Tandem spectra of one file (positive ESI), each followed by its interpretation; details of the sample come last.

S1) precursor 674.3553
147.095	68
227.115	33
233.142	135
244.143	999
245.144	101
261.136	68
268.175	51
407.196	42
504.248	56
Best ion formula, uncertain: C32H48N7O9+. This scan alone may not settle the call. (p = 0.69). Elutes at 144 s.
Candidates for C32H47N7O9 [M+H]+, with the chance of each: CC(N)C(=O)NC(C(=O)N1CCCC1C(=O)NC(Cc1ccc(O)cc1)C(=O)N1CCCC1C(=O)NC(CCC(N)=O)C(=O)O)C(C)C, p=32% | something else, p=68%
Peak formulas, by exact mass: 244.143 = C9H18N5O3+

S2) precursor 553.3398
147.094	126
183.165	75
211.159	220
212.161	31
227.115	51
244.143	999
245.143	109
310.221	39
C26H45N6O7+; most likely C26H44N6O7 as [M+H]+. No structure assigned. This scan alone may not settle the call. (p = 0.79). Elutes at 148 s.
Candidates for C26H44N6O7 [M+H]+, with the chance of each: CC(C)CC(N)C(=O)N1CCCC1C(=O)NC(C(=O)N1CCCC1C(=O)NC(CCC(N)=O)C(=O)O)C(C)C, p=37% | CCC(C)C(N)C(=O)N1CCCC1C(=O)NC(C(=O)N1CCCC1C(=O)NC(CCC(N)=O)C(=O)O)C(C)C (in silico), p=3% | something else, p=60%
Peak formulas, by exact mass: 244.143 = C9H18N5O3+

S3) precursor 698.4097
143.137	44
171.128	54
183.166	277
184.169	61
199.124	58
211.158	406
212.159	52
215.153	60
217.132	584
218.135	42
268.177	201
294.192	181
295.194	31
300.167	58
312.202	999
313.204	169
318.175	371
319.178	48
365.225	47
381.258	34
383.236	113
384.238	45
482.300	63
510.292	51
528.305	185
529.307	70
C32H56N7O10+; most likely C32H55N7O10 as [M+H]+. No structure assigned. Likely class: Polypeptides. This scan alone may not settle the call. (p = 0.90). Elutes at 150 s.
Peak formulas, by exact mass: 199.124 = C13H15N2+ | 215.153 = C9H19N4O2+

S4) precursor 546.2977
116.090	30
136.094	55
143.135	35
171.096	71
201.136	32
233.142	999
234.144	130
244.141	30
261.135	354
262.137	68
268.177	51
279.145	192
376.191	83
[M+H]+ of C27H39N5O7; a weak lead is CC(N)C(=O)NC(C(=O)N1CCCC1C(=O)NC(Cc1ccc(O)cc1)C(=O)N1CCCC1C(=O)O)C(C)C or something close to it. Likely class: Polypeptides. This scan alone may not settle the call. (p = 0.51). Elutes at 161 s.
Candidates for C27H39N5O7 [M+H]+, with the chance of each: CC(N)C(=O)NC(C(=O)N1CCCC1C(=O)NC(Cc1ccc(O)cc1)C(=O)N1CCCC1C(=O)O)C(C)C, p=26% | something else, p=74%

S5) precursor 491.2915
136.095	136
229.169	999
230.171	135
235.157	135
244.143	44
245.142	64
Best ion formula, uncertain: C25H39N4O6+. This scan alone may not settle the call. (p = 0.86). Elutes at 177 s.

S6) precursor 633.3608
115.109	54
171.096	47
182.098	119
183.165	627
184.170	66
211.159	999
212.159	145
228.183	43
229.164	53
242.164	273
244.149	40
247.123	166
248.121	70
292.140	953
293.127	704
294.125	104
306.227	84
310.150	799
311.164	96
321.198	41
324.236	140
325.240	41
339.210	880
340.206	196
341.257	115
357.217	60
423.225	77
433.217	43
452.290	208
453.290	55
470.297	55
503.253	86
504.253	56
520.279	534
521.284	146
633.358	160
C31H49N6O8+; most likely C31H48N6O8 as [M+H]+. No structure assigned. Likely class: Polypeptides. This scan alone may not settle the call. (p = 0.86). Elutes at 179 s.
Peak formulas, by exact mass: 182.098 = C13H12N+ | 228.183 = C10H22N5O+ | 248.121 = C16H14N3+ | 294.125 = C17H16N3O2+ | 321.198 = C21H25N2O+ | 324.236 = C22H30NO+ | 633.358 = C31H49N6O8+ precursor

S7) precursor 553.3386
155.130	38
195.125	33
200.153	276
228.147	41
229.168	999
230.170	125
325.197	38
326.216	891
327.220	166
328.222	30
C26H45N6O7+; most likely C26H44N6O7 as [M+H]+. No structure assigned. This scan alone may not settle the call. (p = 0.74). Elutes at 188 s.
Candidates for C26H44N6O7 [M+H]+, with the chance of each: CCC(C)C(NC(=O)C(N)CC(N)=O)C(=O)N1CCCC1C(=O)N1CCCC1C(=O)NC(CC(C)C)C(=O)O, p=6% | CC(C)CC(NC(=O)C1CCCN1C(=O)C1CCCN1C(=O)C(NC(=O)C(N)CCC(N)=O)C(C)C)C(=O)O (in silico), p=5% | CCC(C)C(NC(=O)C1CCCN1C(=O)C1CCCN1C(=O)C(NC(=O)C(N)CC(N)=O)C(C)CC)C(=O)O (in silico), p=3% | something else, p=86%
Peak formulas, by exact mass: 228.147 = C9H18N5O2+ | 229.168 = C10H21N4O2+

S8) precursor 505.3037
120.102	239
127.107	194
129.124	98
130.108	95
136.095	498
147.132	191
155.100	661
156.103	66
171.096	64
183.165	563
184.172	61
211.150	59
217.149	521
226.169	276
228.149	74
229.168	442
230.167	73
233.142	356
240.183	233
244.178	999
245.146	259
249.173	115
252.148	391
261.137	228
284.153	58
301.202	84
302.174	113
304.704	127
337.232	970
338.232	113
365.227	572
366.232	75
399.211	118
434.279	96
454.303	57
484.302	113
C26H41N4O6+; most likely C26H40N4O6 as [M+H]+. No structure assigned. This scan alone may not settle the call. (p = 0.73). Elutes at 196 s.
Peak formulas, by exact mass: 120.102 = C5H14NO2+ | 184.172 = C11H22NO+ | 211.150 = C16H19+ | 228.149 = C14H18N3+ | 229.168 = C10H21N4O2+ | 230.167 = C14H20N3+ | 365.227 = C23H29N2O2+

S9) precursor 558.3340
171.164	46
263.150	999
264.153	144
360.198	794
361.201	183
[M+H]+ of C29H43N5O6; a weak lead is CC(C)C(N)C(=O)NC(C(=O)N1CCCC1C(=O)N1CCCC1C(=O)NC(Cc1ccccc1)C(=O)O)C(C)C or something close to it. Likely class: Polypeptides. This scan alone may not settle the call. (p = 0.66). Elutes at 200 s.
Candidates for C29H43N5O6 [M+H]+, with the chance of each: CC(C)C(N)C(=O)NC(C(=O)N1CCCC1C(=O)N1CCCC1C(=O)NC(Cc1ccccc1)C(=O)O)C(C)C, p=66% | something else, p=34%
Peak formulas, by exact mass: 360.198 = C19H26N3O4+

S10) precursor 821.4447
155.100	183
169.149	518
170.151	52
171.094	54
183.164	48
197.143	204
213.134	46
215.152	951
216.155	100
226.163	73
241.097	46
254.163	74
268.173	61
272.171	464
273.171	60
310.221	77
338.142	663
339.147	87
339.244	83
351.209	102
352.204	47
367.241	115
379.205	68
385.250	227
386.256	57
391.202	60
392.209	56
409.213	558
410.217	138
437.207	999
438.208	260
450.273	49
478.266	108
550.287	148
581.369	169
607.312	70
C38H61N8O12+; most likely C38H60N8O12 as [M+H]+. No structure assigned. This scan alone may not settle the call. (p = 0.85). Elutes at 205 s.
Candidates for C38H60N8O12 [M+H]+, with the chance of each: CC(C)CC(NC(=O)C(NC(=O)C1CCCN1C(=O)C(CCC(=O)O)NC(=O)C1CCC(=O)N1)C(C)C)C(=O)NCC(=O)N1CCCC1C(=O)NC(C(=O)O)C(C)C (in silico), p=16% | something else, p=84%
Peak formulas, by exact mass: 171.094 = C11H11N2+ | 215.152 = C9H19N4O2+

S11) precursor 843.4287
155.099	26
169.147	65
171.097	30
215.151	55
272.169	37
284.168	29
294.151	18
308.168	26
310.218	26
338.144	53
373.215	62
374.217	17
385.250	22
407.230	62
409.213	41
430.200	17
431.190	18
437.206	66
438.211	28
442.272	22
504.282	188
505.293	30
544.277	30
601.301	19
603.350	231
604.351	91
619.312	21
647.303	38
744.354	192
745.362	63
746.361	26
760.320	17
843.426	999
C38H60N8NaO12+; most likely C38H60N8O12 as [M+Na]+. No structure assigned. This ion alone may not settle the call. (p = 0.81). Elutes at 208 s.

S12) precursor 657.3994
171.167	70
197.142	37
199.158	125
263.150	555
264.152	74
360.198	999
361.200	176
Likely CC(C)C(N)C(=O)NC(C(=O)NC(C(=O)N1CCCC1C(=O)N1CCCC1C(=O)NC(Cc1ccccc1)C(=O)O)C(C)C)C(C)C or a close isomer (C34H52N6O7, [M+H]+). (p = 0.76). Elutes at 216 s.
Candidates for C34H52N6O7 [M+H]+, with the chance of each: CC(C)C(N)C(=O)NC(C(=O)NC(C(=O)N1CCCC1C(=O)N1CCCC1C(=O)NC(Cc1ccccc1)C(=O)O)C(C)C)C(C)C, p=76% | something else, p=24%

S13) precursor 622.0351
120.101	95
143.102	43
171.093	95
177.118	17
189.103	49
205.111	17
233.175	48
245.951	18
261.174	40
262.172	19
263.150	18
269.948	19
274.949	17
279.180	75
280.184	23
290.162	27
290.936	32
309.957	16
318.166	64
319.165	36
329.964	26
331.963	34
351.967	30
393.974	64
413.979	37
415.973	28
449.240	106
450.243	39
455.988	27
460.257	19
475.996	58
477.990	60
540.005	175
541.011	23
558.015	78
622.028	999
Reads as inorganic or metal-containing ion. This scan alone may not settle the call. (p = 0.73). Elutes at 222 s.

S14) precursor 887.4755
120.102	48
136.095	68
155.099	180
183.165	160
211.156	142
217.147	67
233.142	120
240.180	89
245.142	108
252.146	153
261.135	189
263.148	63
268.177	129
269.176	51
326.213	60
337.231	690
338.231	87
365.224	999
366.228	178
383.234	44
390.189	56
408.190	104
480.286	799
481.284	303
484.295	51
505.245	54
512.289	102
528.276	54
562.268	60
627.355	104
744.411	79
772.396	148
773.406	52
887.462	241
Best ion formula, uncertain: C46H63N8O10+. This scan alone may not settle the call. (p = 0.71). Elutes at 236 s.
Candidates for C46H62N8O10 [M+H]+, with the chance of each: CCC(C)C(NC(=O)C1CCCN1C(=O)CNC(=O)C1CCCN1C(=O)C(Cc1ccccc1)NC(=O)C1CCCN1C(=O)C(N)Cc1ccc(O)cc1)C(=O)N1CCCC1C(=O)O, p=26% | something else, p=74%
Peak formulas, by exact mass: 120.102 = C5H14NO2+ | 211.156 = C10H19N4O+ | 772.396 = C42H54N5O9+ | 887.462 = C46H63N8O10+ precursor

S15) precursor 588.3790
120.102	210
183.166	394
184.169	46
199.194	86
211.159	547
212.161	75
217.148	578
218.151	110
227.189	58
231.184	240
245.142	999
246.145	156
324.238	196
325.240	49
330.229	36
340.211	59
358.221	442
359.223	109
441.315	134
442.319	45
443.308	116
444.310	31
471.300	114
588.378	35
[M+H]+ of C31H49N5O6; a weak lead is CCC(C)C(NC(=O)C1CCCN1C(=O)C(N)Cc1ccccc1)C(=O)NC(CC(C)C)C(=O)NC(C(=O)O)C(C)C or something close to it. Likely class: Polypeptides. This scan alone may not settle the call. (p = 0.51). Elutes at 239 s.
Candidates for C31H49N5O6 [M+H]+, with the chance of each: CCC(C)C(NC(=O)C(NC(=O)C1CCCN1C(=O)C(N)Cc1ccccc1)C(C)CC)C(=O)NC(C(=O)O)C(C)C, p=12% | CCC(C)C(NC(=O)C1CCCN1C(=O)C(N)Cc1ccccc1)C(=O)NC(CC(C)C)C(=O)NC(C(=O)O)C(C)C, p=3% | something else, p=85%
Peak formulas, by exact mass: 120.102 = C5H14NO2+ | 199.194 = C10H23N4+ | 227.189 = C11H23N4O+ | 231.184 = C10H23N4O2+ | 358.221 = C18H32NO6+ | 471.300 = C26H39N4O4+ | 588.378 = C31H50N5O6+ precursor

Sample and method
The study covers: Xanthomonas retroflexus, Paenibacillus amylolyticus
Mass spectrometer: microTOF LC
Extract: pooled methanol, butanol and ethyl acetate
Time: 48 h
Medium: 50% tryptic soy agar
Title: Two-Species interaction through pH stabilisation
